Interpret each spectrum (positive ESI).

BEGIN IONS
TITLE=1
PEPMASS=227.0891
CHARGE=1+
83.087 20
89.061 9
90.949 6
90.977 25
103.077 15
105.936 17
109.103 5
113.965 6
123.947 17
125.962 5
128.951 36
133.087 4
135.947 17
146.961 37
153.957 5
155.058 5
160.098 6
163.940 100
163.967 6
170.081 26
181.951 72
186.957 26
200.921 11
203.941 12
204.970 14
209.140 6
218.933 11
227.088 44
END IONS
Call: Small ions: 160.098 C7H14NO3+, 89.061 C4H9O2+. It comes off at 1.1 min.

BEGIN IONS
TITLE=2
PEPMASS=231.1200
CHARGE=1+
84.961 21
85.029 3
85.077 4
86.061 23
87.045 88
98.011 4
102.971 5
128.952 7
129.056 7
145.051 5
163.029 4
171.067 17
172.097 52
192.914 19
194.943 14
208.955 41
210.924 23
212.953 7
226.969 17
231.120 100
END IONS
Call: Unknown. It comes off at 1.1 min.

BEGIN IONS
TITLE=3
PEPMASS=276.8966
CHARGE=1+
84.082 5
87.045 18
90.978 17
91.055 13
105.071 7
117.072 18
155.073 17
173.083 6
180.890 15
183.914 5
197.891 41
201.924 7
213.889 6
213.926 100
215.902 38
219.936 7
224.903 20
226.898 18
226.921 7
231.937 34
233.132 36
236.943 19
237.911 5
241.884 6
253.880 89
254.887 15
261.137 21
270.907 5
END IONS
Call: Likely inorganic or metal-containing ion. It comes off at 1.1 min.

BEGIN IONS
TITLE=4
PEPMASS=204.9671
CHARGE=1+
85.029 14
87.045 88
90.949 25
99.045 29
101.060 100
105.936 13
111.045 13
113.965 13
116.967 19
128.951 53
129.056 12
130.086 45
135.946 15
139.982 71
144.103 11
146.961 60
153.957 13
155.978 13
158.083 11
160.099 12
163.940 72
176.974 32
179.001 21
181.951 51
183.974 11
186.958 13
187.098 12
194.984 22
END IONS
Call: Likely inorganic or metal-containing ion. It comes off at 1.1 min.

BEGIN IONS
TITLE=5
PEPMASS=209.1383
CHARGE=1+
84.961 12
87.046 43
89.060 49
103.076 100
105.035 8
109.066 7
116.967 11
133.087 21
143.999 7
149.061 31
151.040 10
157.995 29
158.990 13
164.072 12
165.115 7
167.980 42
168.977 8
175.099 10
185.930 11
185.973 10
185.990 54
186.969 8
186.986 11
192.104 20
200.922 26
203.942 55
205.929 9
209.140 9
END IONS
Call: [M+H]+ of C9H20O5; a weak lead is COCCOCCOCCOCCO or something close to it. Much of the strong signal is not assigned to this ion. It comes off at 1.2 min.

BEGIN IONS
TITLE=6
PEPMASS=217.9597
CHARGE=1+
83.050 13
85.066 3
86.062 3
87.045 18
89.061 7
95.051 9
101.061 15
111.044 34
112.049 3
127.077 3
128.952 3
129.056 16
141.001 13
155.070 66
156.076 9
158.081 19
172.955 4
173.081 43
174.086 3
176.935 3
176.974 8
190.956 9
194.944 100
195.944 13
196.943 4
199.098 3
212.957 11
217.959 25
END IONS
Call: No confident match or formula. It comes off at 1.3 min.

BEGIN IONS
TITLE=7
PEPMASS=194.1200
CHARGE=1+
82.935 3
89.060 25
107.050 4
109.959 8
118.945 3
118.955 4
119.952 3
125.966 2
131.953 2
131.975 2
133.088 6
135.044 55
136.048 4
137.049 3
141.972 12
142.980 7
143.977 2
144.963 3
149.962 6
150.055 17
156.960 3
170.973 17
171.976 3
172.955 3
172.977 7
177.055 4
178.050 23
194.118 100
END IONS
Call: Ion C11H16NO2+, likely [M+H]+ of C11H15NO2; structure open. It comes off at 1.3 min.
Peak assignments: 107.050 C7H7O+ loss of C4H9NO | 135.044 C8H7O2+ loss of C3H9N | 150.055 C8H8NO2+ loss of C3H8 | 194.118 C11H16NO2+ (precursor)

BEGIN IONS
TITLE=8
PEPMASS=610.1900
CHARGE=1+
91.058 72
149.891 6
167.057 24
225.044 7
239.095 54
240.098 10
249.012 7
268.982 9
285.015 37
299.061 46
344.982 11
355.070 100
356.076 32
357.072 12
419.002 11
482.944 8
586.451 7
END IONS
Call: Likely siloxane background ion. It comes off at 1.4 min.

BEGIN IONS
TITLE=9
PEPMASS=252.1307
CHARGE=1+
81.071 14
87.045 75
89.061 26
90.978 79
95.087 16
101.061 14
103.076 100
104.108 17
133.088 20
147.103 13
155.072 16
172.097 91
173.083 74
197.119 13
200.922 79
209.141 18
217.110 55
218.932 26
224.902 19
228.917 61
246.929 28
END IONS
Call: Small ions: 103.076 C5H11O2+. It comes off at 1.5 min.

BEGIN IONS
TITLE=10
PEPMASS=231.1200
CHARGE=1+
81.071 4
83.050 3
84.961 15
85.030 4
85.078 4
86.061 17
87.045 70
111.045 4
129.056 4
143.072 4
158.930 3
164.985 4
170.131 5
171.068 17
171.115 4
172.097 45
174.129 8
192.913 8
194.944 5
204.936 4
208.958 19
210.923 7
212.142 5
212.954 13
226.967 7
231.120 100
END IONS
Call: Composition C9H20NaO5+; not identified further. Another ion of the same compound would help confirm this. It comes off at 1.5 min.

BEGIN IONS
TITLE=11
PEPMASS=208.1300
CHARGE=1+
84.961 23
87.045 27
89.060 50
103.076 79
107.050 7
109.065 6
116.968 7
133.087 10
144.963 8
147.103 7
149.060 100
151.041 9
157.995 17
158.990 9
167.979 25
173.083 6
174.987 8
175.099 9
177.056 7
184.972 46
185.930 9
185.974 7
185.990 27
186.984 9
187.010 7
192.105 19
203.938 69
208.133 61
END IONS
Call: Small ions: 133.087 C6H13O3+, 103.076 C5H11O2+, 89.060 C4H9O2+. It comes off at 1.5 min.

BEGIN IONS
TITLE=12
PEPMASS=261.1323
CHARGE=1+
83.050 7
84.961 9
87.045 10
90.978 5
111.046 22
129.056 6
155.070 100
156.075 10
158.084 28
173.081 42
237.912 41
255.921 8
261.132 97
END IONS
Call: Small ions: 83.050 C5H7O+. It comes off at 1.7 min.

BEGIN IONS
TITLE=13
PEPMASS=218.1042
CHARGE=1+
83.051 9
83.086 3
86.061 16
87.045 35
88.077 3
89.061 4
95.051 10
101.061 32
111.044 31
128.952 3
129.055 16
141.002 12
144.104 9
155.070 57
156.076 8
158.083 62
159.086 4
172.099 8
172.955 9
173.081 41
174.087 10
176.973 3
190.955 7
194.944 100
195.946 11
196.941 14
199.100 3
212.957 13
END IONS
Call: Precursor loses C2H4O2 to 158.083. Small ions: 87.045 C4H7O2+, 86.061 C4H8NO+. It comes off at 1.7 min.

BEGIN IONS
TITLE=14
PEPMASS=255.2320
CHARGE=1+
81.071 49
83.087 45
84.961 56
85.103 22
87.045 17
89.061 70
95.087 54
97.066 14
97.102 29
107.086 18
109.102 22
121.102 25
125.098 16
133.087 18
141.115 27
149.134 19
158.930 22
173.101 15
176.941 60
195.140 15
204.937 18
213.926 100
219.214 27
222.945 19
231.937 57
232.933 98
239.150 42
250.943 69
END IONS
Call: Tentative composition C16H31O2+. This spectrum alone may not be enough to confirm it. Much of the strong signal is not assigned to this ion. It comes off at 1.8 min.

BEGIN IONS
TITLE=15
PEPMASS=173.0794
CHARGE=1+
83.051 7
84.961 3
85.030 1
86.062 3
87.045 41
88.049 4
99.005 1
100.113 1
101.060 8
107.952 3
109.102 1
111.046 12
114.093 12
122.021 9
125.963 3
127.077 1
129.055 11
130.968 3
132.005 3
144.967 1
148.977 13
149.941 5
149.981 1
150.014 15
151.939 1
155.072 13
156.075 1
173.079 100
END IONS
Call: Tentative composition C6H14NaO4+. This spectrum alone may not be enough to confirm it. It comes off at 1.8 min.

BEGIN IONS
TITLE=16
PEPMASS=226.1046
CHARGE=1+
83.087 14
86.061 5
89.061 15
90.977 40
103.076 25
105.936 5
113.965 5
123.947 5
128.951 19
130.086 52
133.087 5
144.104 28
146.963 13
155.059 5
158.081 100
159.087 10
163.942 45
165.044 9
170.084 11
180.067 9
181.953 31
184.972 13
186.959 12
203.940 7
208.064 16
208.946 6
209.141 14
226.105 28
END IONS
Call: Composition C9H17NNaO4+; not identified further. Another ion of the same compound would help confirm this. Much of the strong signal is not assigned to this ion. It comes off at 1.9 min.

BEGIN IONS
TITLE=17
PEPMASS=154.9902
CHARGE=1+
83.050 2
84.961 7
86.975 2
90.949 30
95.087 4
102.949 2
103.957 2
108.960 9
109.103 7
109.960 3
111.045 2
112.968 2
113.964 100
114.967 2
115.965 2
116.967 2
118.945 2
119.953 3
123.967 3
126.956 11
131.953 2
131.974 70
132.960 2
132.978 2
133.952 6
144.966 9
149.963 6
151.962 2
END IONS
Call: Likely inorganic or metal-containing ion. It comes off at 1.9 min.

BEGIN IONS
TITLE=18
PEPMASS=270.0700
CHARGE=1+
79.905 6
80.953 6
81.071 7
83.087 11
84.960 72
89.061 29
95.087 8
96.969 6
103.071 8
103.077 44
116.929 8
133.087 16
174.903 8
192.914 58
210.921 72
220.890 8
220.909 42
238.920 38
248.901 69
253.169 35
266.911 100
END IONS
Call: No confident match or formula. It comes off at 2.3 min.

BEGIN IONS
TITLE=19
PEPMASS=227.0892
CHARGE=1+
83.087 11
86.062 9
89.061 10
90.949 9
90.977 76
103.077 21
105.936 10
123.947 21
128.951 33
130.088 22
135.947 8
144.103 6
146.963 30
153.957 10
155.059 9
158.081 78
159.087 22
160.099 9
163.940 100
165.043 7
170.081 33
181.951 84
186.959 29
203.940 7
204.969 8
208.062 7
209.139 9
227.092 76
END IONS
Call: Small ions: 83.087 C6H11+. It comes off at 2.4 min.

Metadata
Mass spectrometer: Q-Exactive
Study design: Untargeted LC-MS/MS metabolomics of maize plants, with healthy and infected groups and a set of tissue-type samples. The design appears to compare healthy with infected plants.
Method: Q-Exactive LC-MS/MS
Run type: blank
Data set: 3D-Maize I
